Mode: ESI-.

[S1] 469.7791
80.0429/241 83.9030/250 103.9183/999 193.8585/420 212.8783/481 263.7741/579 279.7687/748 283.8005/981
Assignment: Reads as inorganic or metal-containing ion. Estimated probability 0.80. Retention 57.6 min. Energy setting: 30.

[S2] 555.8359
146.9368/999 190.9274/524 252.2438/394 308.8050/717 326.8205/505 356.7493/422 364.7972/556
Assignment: Reads as inorganic or metal-containing ion. Estimated probability 0.65. Retention 57.6 min. Energy setting: 30.

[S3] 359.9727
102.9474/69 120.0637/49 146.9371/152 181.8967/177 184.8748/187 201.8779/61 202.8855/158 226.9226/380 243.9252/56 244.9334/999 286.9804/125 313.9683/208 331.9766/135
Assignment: Reads as inorganic or metal-containing ion. Estimated probability 0.80. Retention 57.6 min. Energy setting: 30.

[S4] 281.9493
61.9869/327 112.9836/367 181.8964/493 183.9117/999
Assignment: Reads as inorganic or metal-containing ion. Estimated probability 0.80. Retention 57.6 min. Energy setting: 30.

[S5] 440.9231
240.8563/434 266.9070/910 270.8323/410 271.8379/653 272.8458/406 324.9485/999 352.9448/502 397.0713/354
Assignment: Reads as inorganic or metal-containing ion. Estimated probability 0.80. Retention 57.6 min. Energy setting: 30.

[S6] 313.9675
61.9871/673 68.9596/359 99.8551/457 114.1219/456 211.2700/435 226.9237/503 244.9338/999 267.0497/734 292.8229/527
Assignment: Reads as inorganic or metal-containing ion. Estimated probability 0.65. Retention 57.6 min. Energy setting: 30.

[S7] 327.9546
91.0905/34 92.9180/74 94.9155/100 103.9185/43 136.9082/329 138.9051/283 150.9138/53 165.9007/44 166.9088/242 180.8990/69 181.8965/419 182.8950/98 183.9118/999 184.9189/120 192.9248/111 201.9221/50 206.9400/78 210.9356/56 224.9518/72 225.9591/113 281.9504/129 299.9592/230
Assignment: Reads as inorganic or metal-containing ion. Estimated probability 0.80. Retention 57.7 min. Energy setting: 30.

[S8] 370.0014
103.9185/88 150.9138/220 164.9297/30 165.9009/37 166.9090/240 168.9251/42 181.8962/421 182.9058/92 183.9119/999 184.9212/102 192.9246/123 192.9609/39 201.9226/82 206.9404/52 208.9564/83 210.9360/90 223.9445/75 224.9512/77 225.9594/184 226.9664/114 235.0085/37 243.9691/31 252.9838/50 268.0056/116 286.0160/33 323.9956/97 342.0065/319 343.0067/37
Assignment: Reads as inorganic or metal-containing ion. Estimated probability 0.80. Retention 57.7 min. Energy setting: 30.

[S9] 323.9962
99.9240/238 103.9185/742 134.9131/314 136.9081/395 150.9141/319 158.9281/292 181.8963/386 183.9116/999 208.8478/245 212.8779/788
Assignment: Reads as inorganic or metal-containing ion. Estimated probability 0.80. Retention 57.7 min. Energy setting: 30.

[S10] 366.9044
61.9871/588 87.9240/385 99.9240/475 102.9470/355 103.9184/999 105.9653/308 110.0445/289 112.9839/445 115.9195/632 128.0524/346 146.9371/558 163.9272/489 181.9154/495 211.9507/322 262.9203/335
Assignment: Reads as inorganic or metal-containing ion. Estimated probability 0.65. Retention 57.7 min. Energy setting: 30.

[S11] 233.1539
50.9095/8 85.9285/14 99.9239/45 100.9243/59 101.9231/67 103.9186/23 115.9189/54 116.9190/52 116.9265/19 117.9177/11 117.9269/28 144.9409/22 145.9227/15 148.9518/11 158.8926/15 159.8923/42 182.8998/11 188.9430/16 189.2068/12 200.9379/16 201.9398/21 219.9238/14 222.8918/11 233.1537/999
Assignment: Reads as inorganic or metal-containing ion. Estimated probability 0.80. Retention 57.8 min. Energy setting: 30.

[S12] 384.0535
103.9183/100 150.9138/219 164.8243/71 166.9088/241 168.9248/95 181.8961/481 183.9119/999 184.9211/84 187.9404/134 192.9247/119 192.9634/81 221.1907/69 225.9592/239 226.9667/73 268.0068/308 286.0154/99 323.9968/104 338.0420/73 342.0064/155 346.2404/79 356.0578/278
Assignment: Reads as inorganic or metal-containing ion. Estimated probability 0.80. Retention 57.8 min. Energy setting: 30.

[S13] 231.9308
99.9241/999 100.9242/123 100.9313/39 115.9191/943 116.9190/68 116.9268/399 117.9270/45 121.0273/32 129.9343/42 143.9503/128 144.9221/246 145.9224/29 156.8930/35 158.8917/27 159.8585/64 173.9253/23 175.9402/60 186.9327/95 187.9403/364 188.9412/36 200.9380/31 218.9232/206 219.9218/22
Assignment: Reads as inorganic or metal-containing ion. Estimated probability 0.80. Retention 57.8 min. Energy setting: 30.

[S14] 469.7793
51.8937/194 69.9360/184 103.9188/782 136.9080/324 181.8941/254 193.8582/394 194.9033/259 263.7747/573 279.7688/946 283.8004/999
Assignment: Reads as inorganic or metal-containing ion. Estimated probability 0.80. Retention 57.8 min. Energy setting: 30.

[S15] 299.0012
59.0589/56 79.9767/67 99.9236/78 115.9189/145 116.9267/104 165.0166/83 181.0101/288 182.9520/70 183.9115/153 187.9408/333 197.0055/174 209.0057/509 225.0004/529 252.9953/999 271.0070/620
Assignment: Losses from the precursor: CO to 271.0070, CH2O2 to 252.9953, C2H2O3 to 225.0004. Retention 57.8 min. Energy setting: 30.

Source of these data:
Species named by the depositors: Reticulitermes speratus
Acquired on: Q Exactive
Run details: isolate: SMC_MT548; tissue: Soldier midgut content; organism: Reticulitermes speratus
